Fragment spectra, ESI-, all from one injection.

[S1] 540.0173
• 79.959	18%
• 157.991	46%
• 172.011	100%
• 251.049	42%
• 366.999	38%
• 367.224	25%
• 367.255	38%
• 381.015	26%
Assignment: Tentative composition C20H18N3O9S3-. Eluted at 2.0 min. CE 30.

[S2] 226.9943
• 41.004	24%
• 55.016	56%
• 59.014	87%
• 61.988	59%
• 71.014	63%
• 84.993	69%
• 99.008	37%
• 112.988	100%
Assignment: Fragments with one fitting formula: 41.004 C2HO-. The spectrum may be mixed. Eluted at 2.0 min. CE 30.

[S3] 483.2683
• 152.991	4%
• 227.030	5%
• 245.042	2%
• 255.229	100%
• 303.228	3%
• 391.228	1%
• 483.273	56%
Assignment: Tentatively the lipid LPG 16:0 (C22H45O9P, [M-H]-). Much of the strong signal is not assigned to this ion. Eluted at 2.0 min. CE 30.

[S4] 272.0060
• 41.004	5% "C2HO-"
• 43.018	3%
• 59.014	31% "C2H3O2-"
• 69.036	17%
• 71.013	16% "C3H3O2-"
• 79.957	14%
• 87.010	2%
• 97.030	100% "C5H5O2-"
• 99.009	14% "C4H3O3-"
• 113.023	20% "C5H5O3-"
• 115.040	39% "C5H7O3-"
• 124.040	11% "C6H6NO2-"
• 139.038	9%
• 172.003	20%
• 175.015	13%
• 196.061	74% "C9H10NO4- (CS2 lost)"
Assignment: Tentative composition C10H10NO4S2-. A better scan would help confirm this. Confidence 0.73. The spectrum may be mixed. Eluted at 2.0 min. CE 30.

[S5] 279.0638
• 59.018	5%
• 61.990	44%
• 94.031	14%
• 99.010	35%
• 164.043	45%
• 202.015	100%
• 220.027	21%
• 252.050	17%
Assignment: Tentative composition C9H15N2O6S-. A better scan would help confirm this. Much of the strong signal is not assigned to this ion. The spectrum may be mixed. Eluted at 2.0 min. CE 30.

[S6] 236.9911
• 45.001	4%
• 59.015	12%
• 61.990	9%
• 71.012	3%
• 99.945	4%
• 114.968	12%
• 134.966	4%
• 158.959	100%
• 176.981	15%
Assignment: Reads as inorganic or metal-containing ion. Confidence 0.80. Eluted at 2.0 min. CE 30.

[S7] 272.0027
• 43.023	2%
• 45.003	4%
• 59.016	2%
• 61.988	3%
• 69.036	19%
• 71.012	26% "C3H3O2-"
• 79.956	10%
• 85.030	8% "C4H5O2-"
• 97.030	100% "C5H5O2-"
• 98.997	4%
• 99.010	12% "C4H3O3-"
• 111.045	8% "C6H7O2-"
• 113.023	14% "C5H5O3-"
• 115.039	61% "C5H7O3-"
• 147.007	2%
• 166.051	7% "C8H8NO3-"
• 172.000	12%
• 175.007	9% "C6H7O4S- (C4H3NS lost)"
• 196.059	51%
Assignment: Tentative composition C10H10NO4S2-. A better scan would help confirm this. Confidence 0.73. The spectrum may be mixed. Eluted at 2.0 min. CE 30.

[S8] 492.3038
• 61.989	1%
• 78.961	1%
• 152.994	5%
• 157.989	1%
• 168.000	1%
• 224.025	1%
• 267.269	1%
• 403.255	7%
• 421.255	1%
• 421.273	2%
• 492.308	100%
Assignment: Tentative composition C24H47NO7P-. A better scan would help confirm this. Eluted at 2.0 min. CE 30.

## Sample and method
Species named by the depositors: Galaxea fascicularis, Clavularia inflata
MS platform: ABI Sciex 6600 TripleTOF
Study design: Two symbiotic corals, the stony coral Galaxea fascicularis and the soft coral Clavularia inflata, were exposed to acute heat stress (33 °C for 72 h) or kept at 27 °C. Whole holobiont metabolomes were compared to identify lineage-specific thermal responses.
Material: whole coral holobiont
Method: HILIC, negative mode
Treatment: heat stress (33 °C)
Time: 72 h
Sample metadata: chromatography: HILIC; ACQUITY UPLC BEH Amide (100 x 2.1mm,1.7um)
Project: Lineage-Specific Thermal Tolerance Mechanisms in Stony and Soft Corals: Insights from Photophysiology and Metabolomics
